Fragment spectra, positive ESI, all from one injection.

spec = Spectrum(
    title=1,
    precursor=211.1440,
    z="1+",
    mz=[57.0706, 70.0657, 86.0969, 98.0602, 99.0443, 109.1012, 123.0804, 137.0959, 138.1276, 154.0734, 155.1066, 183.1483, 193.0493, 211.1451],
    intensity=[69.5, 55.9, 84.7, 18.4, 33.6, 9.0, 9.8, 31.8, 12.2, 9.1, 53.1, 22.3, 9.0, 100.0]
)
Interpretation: Likely Cyclo(proline-leucine), CC(C)CC1NC(=O)C2CCCN2C1=O or a close isomer (C11H18N2O2, [M+H]+). Likely class: Carboxylic acids and derivatives. Confidence 0.81. Eluted at 4.0 min.
Possible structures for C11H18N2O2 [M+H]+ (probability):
- Cyclo(proline-leucine), CC(C)CC1NC(=O)C2CCCN2C1=O 0.81
- other 0.19
Peak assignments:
- m/z 211.1451 precursor
- m/z 183.1483 C10H19N2O+ (CO lost)
- m/z 155.1066 C9H15O2+ (C2H4N2 lost)
- m/z 154.0734 C7H10N2O2+•
- m/z 138.1276 C9H16N+ (C2H3NO2 lost)
- m/z 137.0959 C9H13O+ (C2H6N2O lost)
- m/z 123.0804 C8H11O+ (C3H8N2O lost)
- m/z 109.1012 C8H13+
- m/z 99.0443 C5H7O2+
- m/z 98.0602 C5H8NO+
- m/z 86.0969 C5H12N+
- m/z 70.0657 C4H8N+
- m/z 57.0706 C4H9+

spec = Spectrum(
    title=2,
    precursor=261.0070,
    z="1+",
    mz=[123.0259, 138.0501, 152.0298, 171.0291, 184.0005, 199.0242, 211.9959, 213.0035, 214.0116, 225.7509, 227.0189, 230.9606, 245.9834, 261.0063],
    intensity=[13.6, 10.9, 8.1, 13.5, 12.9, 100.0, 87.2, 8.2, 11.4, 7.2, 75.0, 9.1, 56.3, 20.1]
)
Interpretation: Likely CSC1=C(C)C(=O)C(SC)=C(SC)C1=O or a close isomer (C10H12O2S3, [M+H]+). Likely class: Organooxygen compounds. Confidence 0.83. Eluted at 4.4 min.
Possible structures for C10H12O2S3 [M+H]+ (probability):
- CSC1=C(C)C(=O)C(SC)=C(SC)C1=O 0.19
- CSC1=C(C)C(SC)=C(SC)C(=O)C1=O (in silico) 0.03
- other 0.78
Peak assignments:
- m/z 261.0063 precursor
- m/z 245.9834 C9H10O2S3+•
- m/z 230.9606 C8H7O2S3+ (C2H6 lost)
- m/z 227.0189 C10H11O2S2+ (H2S lost)
- m/z 214.0116 C9H10O2S2+•
- m/z 213.0035 C9H9O2S2+ (CH4S lost)
- m/z 211.9959 C9H8O2S2+•
- m/z 199.0242 C9H11OS2+ (CH2OS lost)
- m/z 184.0005 C8H8OS2+•
- m/z 171.0291 C8H11S2+ (C2H2O2S lost)
- m/z 138.0501 C8H10S+•
- m/z 123.0259 C7H7S+

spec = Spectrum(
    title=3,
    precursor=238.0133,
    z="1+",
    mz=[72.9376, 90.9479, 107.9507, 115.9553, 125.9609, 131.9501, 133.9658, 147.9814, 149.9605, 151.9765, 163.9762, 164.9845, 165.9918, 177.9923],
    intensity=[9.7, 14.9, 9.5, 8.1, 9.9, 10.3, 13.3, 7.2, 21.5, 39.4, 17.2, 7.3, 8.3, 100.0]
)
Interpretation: Reads as inorganic or metal-containing ion. Confidence 0.80. Eluted at 0.3 min.

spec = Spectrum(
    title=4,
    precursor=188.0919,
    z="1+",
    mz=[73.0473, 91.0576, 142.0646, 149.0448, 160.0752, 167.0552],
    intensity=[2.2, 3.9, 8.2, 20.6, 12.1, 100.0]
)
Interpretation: Reads as siloxane background ion. Confidence 0.95. Eluted at 4.3 min.

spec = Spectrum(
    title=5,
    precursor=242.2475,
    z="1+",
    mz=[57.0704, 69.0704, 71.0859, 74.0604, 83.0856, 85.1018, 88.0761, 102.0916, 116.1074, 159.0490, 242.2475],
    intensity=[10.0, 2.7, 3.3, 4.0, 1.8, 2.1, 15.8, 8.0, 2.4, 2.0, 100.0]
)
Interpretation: Tentatively Pentadecanamide, CCCCCCCCCCCCCCC(N)=O or a related isomer (C15H31NO, [M+H]+). Likely class: Fatty Acyls. Confidence 0.53. Eluted at 5.7 min.
Possible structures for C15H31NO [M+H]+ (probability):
- Pentadecanamide, CCCCCCCCCCCCCCC(N)=O 0.29
- other 0.71
Peak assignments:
- m/z 242.2475 precursor
- m/z 116.1074 C6H14NO+
- m/z 102.0916 C5H12NO+
- m/z 88.0761 C4H10NO+
- m/z 85.1018 C6H13+
- m/z 83.0856 C6H11+
- m/z 74.0604 C3H8NO+
- m/z 71.0859 C5H11+
- m/z 69.0704 C5H9+
- m/z 57.0704 C4H9+

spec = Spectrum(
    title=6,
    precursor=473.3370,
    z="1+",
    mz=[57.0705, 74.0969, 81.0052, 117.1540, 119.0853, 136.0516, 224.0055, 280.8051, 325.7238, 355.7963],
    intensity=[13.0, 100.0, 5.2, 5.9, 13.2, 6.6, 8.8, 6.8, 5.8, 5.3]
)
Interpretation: Low-mass fragments fit 119.0853 C9H11+, 74.0969 C4H12N+. Tentative formulas, best first: C28H45N2O4+ (47% of fragment height). Eluted at 5.3 min.

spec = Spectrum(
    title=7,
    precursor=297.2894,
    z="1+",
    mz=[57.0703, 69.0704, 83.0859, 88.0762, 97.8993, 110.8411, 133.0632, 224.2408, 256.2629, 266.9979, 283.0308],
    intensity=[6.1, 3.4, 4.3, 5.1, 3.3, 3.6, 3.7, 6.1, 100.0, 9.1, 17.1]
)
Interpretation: Tentative composition C18H37N2O+. Confidence 0.77. Eluted at 5.9 min.
Peak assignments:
- m/z 256.2629 C16H34NO+ (C2H3N lost)
- m/z 88.0762 C4H10NO+
- m/z 83.0859 C6H11+
- m/z 57.0703 C4H9+

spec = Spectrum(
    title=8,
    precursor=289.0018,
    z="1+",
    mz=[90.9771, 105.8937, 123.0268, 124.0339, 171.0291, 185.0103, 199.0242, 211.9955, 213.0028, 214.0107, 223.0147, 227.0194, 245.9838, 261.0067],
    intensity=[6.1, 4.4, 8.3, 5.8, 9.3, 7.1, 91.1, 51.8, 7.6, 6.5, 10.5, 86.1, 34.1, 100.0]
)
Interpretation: Likely formula C11H12O3S3 ([M+H]+, ion C11H13O3S3+). Confidence 0.81. Eluted at 3.6 min.
Possible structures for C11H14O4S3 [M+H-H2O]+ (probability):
- CSc1c(O)c(SC)c(SC)c(O)c1CC(=O)O 0.11
- other 0.89
Peak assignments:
- m/z 261.0067 C10H13O2S3+ (CO lost)
- m/z 245.9838 C9H10O2S3+•
- m/z 227.0194 C10H11O2S2+ (CH2OS lost)
- m/z 211.9955 C9H8O2S2+•
- m/z 199.0242 C9H11OS2+ (C2H2O2S lost)
- m/z 171.0291 C8H11S2+
- m/z 123.0268 C7H7S+

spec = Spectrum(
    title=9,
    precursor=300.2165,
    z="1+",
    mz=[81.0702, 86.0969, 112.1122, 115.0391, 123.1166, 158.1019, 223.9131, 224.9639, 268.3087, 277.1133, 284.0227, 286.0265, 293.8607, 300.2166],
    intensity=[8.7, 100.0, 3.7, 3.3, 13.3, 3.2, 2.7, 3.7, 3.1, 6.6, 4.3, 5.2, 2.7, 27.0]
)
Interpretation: Likely formula C16H29NO4 ([M+H]+, ion C16H30NO4+). Confidence 0.79. Eluted at 0.8 min.
Possible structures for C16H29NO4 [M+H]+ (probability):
- CCN1C(C)(C)CC(OC(=O)CCC(=O)OC)CC1(C)C 0.30
- CCN1C(C)(C)CC(OC(=O)CCCC(=O)O)CC1(C)C (in silico) 0.10
- other 0.60
Peak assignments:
- m/z 300.2166 precursor
- m/z 123.1166 C9H15+
- m/z 86.0969 C5H12N+
- m/z 81.0702 C6H9+

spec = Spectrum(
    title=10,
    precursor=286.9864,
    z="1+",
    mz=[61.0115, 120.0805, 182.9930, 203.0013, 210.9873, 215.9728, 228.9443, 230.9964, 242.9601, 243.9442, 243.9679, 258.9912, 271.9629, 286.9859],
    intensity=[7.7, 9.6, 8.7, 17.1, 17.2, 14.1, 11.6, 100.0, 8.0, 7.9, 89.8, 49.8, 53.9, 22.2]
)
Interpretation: Losses from the precursor: CO to 258.9912. Eluted at 3.9 min.

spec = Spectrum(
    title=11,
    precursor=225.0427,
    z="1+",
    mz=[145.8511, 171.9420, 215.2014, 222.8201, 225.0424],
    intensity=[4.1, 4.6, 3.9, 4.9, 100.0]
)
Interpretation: Reads as inorganic or metal-containing ion. Confidence 0.65. Eluted at 4.0 min.

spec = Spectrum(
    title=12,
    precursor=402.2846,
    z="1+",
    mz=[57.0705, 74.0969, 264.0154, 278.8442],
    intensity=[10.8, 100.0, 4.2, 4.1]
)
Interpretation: Tentative composition C21H40NO6+. Confidence 0.68. Eluted at 3.7 min.
Peak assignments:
- m/z 74.0969 C4H12N+
- m/z 57.0705 C4H9+

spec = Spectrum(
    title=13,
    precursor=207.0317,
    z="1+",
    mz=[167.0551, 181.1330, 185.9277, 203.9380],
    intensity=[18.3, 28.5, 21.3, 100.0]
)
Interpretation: Reads as inorganic or metal-containing ion. Confidence 0.80. Eluted at 1.7 min.

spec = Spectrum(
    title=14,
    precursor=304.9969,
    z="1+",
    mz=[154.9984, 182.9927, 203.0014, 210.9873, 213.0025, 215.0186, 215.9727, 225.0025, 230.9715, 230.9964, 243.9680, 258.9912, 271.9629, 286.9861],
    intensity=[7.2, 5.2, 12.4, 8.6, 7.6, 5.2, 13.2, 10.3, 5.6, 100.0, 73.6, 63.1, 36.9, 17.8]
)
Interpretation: Tentative composition C11H13O4S3+. Confidence 0.59. Eluted at 3.9 min.
Possible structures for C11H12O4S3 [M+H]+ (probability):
- CSC1=C(CC(=O)O)C(=O)C(SC)=C(SC)C1=O (in silico) 0.12
- other 0.88
Peak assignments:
- m/z 286.9861 C11H11O3S3+ (H2O lost)
- m/z 271.9629 C10H8O3S3+•
- m/z 258.9912 C10H11O2S3+ (CH2O2 lost)
- m/z 243.9680 C9H8O2S3+•
- m/z 230.9964 C9H11OS3+ (C2H2O3 lost)
- m/z 215.9727 C8H8OS3+•
- m/z 203.0014 C8H11S3+
- m/z 182.9927 C8H7OS2+
- m/z 154.9984 C7H7S2+

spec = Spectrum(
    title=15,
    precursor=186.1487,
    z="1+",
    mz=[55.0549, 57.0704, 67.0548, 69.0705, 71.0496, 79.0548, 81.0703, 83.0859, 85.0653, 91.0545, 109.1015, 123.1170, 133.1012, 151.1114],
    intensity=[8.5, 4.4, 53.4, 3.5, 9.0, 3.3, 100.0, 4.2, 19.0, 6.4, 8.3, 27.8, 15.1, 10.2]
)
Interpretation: Likely formula C10H16O2 ([M+NH4]+, ion C10H20NO2+). Confidence 0.77. Eluted at 5.7 min.
Peak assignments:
- m/z 151.1114 C10H15O+ (H2O + NH3 lost)
- m/z 133.1012 C10H13+ (2 H2O + NH3 lost)
- m/z 123.1170 C9H15+ (CH5NO2 lost)
- m/z 109.1015 C8H13+ (C2H7NO2 lost)
- m/z 91.0545 C7H7+ (C3H13NO2 lost)
- m/z 85.0653 C5H9O+
- m/z 83.0859 C6H11+
- m/z 81.0703 C6H9+
- m/z 71.0496 C4H7O+
- m/z 67.0548 C5H7+
- m/z 57.0704 C4H9+
- m/z 55.0549 C4H7+

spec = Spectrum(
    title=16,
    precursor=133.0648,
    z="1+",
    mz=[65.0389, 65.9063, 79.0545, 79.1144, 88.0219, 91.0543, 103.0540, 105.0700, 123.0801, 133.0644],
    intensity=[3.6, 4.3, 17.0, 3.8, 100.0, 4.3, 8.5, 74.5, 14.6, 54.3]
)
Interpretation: The ion is C9H9O+. Eluted at 4.7 min.

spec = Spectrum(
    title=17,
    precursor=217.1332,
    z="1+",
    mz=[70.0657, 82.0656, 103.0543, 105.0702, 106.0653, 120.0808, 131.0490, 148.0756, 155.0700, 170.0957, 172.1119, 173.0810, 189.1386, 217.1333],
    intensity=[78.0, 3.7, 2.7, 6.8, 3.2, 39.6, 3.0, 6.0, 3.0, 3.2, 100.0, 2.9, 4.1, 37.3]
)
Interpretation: Likely formula C13H16N2O ([M+H]+, ion C13H17N2O+). Confidence 0.76. Eluted at 2.1 min.
Peak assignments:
- m/z 217.1333 precursor
- m/z 189.1386 C12H17N2+ (CO lost)
- m/z 172.1119 C12H14N+ (CH3NO lost)
- m/z 148.0756 C9H10NO+ (C4H7N lost)
- m/z 120.0808 C8H10N+ (C5H7NO lost)
- m/z 105.0702 C8H9+
- m/z 70.0657 C4H8N+

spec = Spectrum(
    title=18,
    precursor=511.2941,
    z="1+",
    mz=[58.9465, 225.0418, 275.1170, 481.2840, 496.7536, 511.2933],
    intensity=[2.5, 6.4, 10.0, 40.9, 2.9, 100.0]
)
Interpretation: Likely formula C29H45O4P ([M+Na]+, ion C29H45NaO4P+). This ion alone may not settle the call. Confidence 0.83. Eluted at 6.2 min.
Peak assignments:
- m/z 511.2933 precursor
- m/z 481.2840 C28H43NaO3P+ (CH2O lost)

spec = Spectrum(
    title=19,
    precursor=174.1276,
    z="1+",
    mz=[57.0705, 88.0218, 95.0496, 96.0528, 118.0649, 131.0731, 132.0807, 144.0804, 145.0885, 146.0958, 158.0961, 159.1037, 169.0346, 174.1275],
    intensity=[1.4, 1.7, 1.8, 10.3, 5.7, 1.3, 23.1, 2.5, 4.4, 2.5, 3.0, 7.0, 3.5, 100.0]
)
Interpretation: Likely 2,2,4-Trimethyl-1,2-dihydroquinoline, CC1=CC(C)(C)Nc2ccccc21 or a close isomer (C12H15N, [M+H]+). Likely class: Quinolines and derivatives. Confidence 0.84. Eluted at 5.5 min.
Possible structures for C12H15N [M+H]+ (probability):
- 2,2,4-Trimethyl-1,2-dihydroquinoline, CC1=CC(C)(C)Nc2ccccc21 0.44
- other 0.56
Peak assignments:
- m/z 174.1275 precursor
- m/z 159.1037 C11H13N+•
- m/z 158.0961 C11H12N+ (CH4 lost)
- m/z 146.0958 C10H12N+ (C2H4 lost)
- m/z 145.0885 C10H11N+•
- m/z 144.0804 C10H10N+ (C2H6 lost)
- m/z 132.0807 C9H10N+ (C3H6 lost)
- m/z 118.0649 C8H8N+ (C4H8 lost)
- m/z 57.0705 C4H9+

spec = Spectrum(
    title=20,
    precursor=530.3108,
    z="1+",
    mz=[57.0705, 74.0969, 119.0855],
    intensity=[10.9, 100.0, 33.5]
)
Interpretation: Tentative formulas, best first: C30H44NO7+ (79% of fragment height). Assuming C30H44NO7+: main product ions: 119.0855 C9H11+, 74.0969 C4H12N+, 57.0705 C4H9+. Eluted at 5.4 min.

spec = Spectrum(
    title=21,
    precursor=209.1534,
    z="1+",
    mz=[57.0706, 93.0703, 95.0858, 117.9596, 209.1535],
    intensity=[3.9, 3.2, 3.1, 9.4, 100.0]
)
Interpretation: Likely formula C13H20O2 ([M+H]+, ion C13H21O2+). Confidence 0.76. Eluted at 5.4 min.
Peak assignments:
- m/z 209.1535 precursor
- m/z 95.0858 C7H11+
- m/z 93.0703 C7H9+
- m/z 57.0706 C4H9+

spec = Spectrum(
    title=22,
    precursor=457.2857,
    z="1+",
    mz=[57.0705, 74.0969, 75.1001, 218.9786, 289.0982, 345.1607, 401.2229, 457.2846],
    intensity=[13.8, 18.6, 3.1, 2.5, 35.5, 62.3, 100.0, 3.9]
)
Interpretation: Tentative composition C28H42O3P+. Eluted at 6.2 min.

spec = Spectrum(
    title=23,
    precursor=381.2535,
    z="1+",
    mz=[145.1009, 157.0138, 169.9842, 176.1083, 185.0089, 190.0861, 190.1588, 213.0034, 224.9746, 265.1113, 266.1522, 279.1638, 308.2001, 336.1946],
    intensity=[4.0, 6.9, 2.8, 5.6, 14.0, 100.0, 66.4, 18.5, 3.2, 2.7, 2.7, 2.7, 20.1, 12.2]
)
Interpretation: Likely formula C24H32N2O2 ([M+H]+, ion C24H33N2O2+). Likely class: Oxazinanes. This scan alone may not settle the call. Confidence 0.92. Eluted at 3.0 min.
Possible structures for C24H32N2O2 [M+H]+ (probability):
- CCC(Cc1ccc(C)cc1)(C(=O)c1ccc(N2CCOCC2)cc1)N(C)C 0.42
- CCC(Cc1cccc(C)c1)(C(=O)c1ccc(N2CCOCC2)cc1)N(C)C 0.06
- CCC(Cc1ccccc1C)(C(=O)c1ccc(N2CCOCC2)cc1)N(C)C 0.04
- CCCC(Cc1ccccc1)(C(=O)c1ccc(N2CCOCC2)cc1)N(C)C 0.03
- other 0.45
Peak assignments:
- m/z 308.2001 C21H26NO+ (C3H7NO lost)
- m/z 190.1588 C13H20N+
- m/z 190.0861 C11H12NO2+

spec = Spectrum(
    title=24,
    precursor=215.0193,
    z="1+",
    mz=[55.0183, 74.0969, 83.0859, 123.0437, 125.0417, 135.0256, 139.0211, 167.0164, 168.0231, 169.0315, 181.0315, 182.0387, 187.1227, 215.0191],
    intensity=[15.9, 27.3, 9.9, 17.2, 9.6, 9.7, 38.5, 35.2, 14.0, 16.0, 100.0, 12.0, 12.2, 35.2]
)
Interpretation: Likely formula C9H10O2S2 ([M+H]+, ion C9H11O2S2+). Confidence 0.80. Eluted at 3.2 min.
Possible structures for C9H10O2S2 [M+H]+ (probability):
- CSC1=C(SC)C(=O)C(C)=CC1=O 0.22
- CSC1=CC(=O)C(C)=C(SC)C1=O (in silico) 0.08
- CSC1=CC(=O)C(SC)=C(C)C1=O (in silico) 0.04
- other 0.66
Peak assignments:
- m/z 215.0191 precursor
- m/z 181.0315 C9H9O2S+ (H2S lost)
- m/z 169.0315 C8H9O2S+ (CH2S lost)
- m/z 168.0231 C8H8O2S+•
- m/z 167.0164 C8H7O2S+ (CH4S lost)
- m/z 139.0211 C7H7OS+ (C2H4OS lost)
- m/z 135.0256 C8H7S+ (CH4O2S lost)
- m/z 125.0417 C7H9S+ (C2H2O2S lost)
- m/z 123.0437 C7H7O2+ (C2H4S2 lost)
- m/z 83.0859 C6H11+
- m/z 55.0183 C3H3O+

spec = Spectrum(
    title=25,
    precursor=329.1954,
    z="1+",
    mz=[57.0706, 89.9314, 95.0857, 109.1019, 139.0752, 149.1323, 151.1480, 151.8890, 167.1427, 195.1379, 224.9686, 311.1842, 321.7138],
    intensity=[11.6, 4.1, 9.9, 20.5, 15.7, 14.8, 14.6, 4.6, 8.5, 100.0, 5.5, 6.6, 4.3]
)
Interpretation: Likely formula C17H28O6 ([M+H]+, ion C17H29O6+). Confidence 0.81. Eluted at 3.7 min.
Peak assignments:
- m/z 195.1379 C12H19O2+
- m/z 167.1427 C11H19O+
- m/z 151.1480 C11H19+
- m/z 149.1323 C11H17+
- m/z 139.0752 C8H11O2+
- m/z 109.1019 C8H13+
- m/z 95.0857 C7H11+
- m/z 57.0706 C4H9+

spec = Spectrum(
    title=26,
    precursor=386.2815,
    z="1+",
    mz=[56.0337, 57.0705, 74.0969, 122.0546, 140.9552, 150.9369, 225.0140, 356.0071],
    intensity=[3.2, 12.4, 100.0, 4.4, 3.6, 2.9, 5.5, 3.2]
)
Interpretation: Low-mass fragments fit 74.0969 C4H12N+. Tentative formulas, best first: C21H41NO3P+ (40% of fragment height). Eluted at 5.7 min.

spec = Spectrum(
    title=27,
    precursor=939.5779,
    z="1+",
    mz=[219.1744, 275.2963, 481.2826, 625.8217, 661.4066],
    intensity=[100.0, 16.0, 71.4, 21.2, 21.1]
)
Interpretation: Likely formula C28H43O3P ([2M+Na]+, ion C56H86NaO6P2+). Likely class: Benzene and substituted derivatives. This ion alone may not settle the call. Confidence 0.85. Eluted at 6.4 min.
Peak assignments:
- m/z 481.2826 C21H48NaO6P2+
- m/z 219.1744 C15H23O+

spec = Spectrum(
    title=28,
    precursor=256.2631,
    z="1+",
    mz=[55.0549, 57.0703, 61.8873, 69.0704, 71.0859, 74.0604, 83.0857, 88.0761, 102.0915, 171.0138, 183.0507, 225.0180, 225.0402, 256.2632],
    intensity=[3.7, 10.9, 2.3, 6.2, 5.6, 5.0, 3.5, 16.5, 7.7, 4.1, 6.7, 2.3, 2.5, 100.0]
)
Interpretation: Tentatively Palmitamide, CCCCCCCCCCCCCCCC(N)=O or a related isomer (C16H33NO, [M+H]+). Likely class: Fatty Acyls. Confidence 0.66. Eluted at 6.2 min.
Possible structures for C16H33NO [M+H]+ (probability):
- Palmitamide, CCCCCCCCCCCCCCCC(N)=O 0.66
- other 0.34
Peak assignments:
- m/z 256.2632 precursor
- m/z 102.0915 C5H12NO+
- m/z 88.0761 C4H10NO+
- m/z 83.0857 C6H11+
- m/z 74.0604 C3H8NO+
- m/z 71.0859 C5H11+
- m/z 69.0704 C5H9+
- m/z 57.0703 C4H9+
- m/z 55.0549 C4H7+

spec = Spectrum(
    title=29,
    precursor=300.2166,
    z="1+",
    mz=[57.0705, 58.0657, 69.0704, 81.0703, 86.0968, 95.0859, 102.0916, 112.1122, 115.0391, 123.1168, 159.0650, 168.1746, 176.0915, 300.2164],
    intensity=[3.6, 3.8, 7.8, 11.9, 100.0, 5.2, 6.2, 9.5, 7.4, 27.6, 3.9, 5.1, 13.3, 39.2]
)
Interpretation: Likely formula C16H29NO4 ([M+H]+, ion C16H30NO4+). Confidence 0.77. Eluted at 0.3 min.
Possible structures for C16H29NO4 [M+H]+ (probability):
- CCN1C(C)(C)CC(OC(=O)CCC(=O)OC)CC1(C)C 0.20
- CCN1C(C)(C)CC(OC(=O)CCCC(=O)O)CC1(C)C (in silico) 0.10
- other 0.70
Peak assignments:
- m/z 300.2164 precursor
- m/z 176.0915 C7H14NO4+
- m/z 168.1746 C11H22N+
- m/z 123.1168 C9H15+
- m/z 115.0391 C5H7O3+
- m/z 112.1122 C7H14N+
- m/z 102.0916 C5H12NO+
- m/z 95.0859 C7H11+
- m/z 86.0968 C5H12N+
- m/z 81.0703 C6H9+
- m/z 69.0704 C5H9+

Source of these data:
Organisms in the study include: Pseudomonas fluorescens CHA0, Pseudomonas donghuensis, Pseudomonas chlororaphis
Mass spectrometer: Q Exactive HF
Preparation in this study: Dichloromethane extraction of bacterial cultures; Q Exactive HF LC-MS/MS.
Extract: dichloromethane
Dataset: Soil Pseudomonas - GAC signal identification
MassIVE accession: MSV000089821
